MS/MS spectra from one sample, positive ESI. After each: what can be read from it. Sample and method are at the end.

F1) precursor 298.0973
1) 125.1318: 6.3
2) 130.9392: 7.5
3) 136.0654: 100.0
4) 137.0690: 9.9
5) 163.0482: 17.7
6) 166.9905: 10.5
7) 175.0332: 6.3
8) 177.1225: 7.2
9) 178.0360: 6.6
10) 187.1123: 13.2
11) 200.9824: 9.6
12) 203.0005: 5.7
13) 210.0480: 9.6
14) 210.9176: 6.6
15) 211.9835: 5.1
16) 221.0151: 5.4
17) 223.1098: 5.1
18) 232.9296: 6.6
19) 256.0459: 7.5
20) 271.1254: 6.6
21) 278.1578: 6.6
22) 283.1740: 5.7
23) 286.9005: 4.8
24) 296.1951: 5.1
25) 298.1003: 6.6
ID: [M+H]+ of C11H15N5O3S; a weak lead is 5'-methylthioadenosine, CSCC1OC(n2cnc3c(N)ncnc32)C(O)C1O or something close to it. Estimated probability 0.56. tR 1.0 min.
Assigned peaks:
175.0332 = C9H7N2S+
178.0360 = C6H4N5O2+
298.1003 = C11H16N5O3S+ precursor
Chance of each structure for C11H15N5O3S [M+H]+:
5'-methylthioadenosine, CSCC1OC(n2cnc3c(N)ncnc32)C(O)C1O 0.14
CSC1C(O)C(CO)OC1n1cnc2c(N)ncnc21 0.05
something else 0.81

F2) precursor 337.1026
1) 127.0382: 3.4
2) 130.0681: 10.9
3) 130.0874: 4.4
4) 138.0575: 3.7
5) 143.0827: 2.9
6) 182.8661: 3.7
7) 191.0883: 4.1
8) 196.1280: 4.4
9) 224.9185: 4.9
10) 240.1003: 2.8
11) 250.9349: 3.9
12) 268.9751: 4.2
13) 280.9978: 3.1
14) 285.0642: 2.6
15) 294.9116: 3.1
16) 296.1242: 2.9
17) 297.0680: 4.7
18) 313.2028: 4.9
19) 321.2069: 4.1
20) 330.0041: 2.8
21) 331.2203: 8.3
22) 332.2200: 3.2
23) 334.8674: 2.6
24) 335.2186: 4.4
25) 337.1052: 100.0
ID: Ion formula probably C18H18NaO5+. This ion alone may not settle the call. tR 1.1 min.

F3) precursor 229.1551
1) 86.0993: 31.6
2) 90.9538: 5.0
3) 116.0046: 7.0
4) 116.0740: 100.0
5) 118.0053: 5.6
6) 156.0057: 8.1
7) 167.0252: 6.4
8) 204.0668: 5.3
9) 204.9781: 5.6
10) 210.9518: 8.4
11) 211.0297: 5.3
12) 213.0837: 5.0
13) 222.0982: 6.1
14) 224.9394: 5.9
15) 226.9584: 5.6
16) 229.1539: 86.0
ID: Composition C11H21N2O3+; not identified further. A better scan would help confirm this. Much of the strong signal is not assigned to this ion. tR 1.1 min.

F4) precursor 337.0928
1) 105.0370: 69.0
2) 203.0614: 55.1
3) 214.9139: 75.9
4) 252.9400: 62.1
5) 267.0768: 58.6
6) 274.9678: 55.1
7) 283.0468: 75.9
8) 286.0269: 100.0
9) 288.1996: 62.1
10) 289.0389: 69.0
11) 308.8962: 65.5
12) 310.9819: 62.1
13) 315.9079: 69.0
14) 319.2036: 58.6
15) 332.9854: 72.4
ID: Ion formula probably C16H18ClN2O4+. A better scan would help confirm this. tR 1.4 min.

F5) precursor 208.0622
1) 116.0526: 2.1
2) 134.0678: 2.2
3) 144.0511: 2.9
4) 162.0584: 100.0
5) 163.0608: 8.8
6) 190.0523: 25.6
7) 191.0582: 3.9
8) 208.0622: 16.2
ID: Ion formula probably C10H10NO4+. A better scan would help confirm this. tR 1.5 min.

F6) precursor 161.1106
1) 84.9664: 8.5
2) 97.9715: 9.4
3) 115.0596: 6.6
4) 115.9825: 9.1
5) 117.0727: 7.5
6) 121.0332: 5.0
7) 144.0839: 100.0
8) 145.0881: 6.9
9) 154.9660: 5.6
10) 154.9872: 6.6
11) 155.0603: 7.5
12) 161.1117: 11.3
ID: Ion formula probably C7H17N2S+. A better scan would help confirm this. Estimated probability 0.71. tR 1.3 min.
Assigned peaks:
117.0727 = C6H13S+
144.0839 = C7H14NS+
161.1117 = C7H17N2S+ precursor

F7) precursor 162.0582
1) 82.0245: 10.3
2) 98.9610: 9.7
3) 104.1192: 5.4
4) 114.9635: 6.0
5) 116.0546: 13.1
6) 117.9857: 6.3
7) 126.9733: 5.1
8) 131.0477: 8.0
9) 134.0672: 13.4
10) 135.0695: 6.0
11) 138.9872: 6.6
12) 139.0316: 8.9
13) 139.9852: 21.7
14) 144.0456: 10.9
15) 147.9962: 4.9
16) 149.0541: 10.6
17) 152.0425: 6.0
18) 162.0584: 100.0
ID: Ion formula probably C6H12NO2S+. A better scan would help confirm this. tR 1.5 min.

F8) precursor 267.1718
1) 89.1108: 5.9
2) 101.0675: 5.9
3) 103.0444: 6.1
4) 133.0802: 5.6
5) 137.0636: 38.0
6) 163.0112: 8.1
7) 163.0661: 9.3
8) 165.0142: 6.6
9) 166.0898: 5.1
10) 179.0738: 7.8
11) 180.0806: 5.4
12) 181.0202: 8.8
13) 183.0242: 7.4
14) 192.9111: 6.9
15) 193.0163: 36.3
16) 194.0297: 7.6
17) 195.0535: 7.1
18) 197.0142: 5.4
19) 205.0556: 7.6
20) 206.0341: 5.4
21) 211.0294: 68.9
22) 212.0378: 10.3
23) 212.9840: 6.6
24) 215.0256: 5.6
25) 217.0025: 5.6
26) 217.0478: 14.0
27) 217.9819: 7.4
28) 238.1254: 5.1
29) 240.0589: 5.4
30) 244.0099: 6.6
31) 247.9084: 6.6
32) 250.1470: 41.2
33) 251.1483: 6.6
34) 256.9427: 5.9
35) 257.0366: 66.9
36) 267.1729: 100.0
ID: Ion formula probably C14H23N2O3+. A better scan would help confirm this. Much of the strong signal is not assigned to this ion. tR 1.0 min.

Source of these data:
Source: Homo sapiens
Acquired on: impact
Clinical group: healthy
Method: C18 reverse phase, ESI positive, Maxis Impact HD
Time: day 6
Material: feces
Extract: ethanol-water (9:1)
Title: Malawi Legume Study
Tags: Stool, metabolomics
Accession: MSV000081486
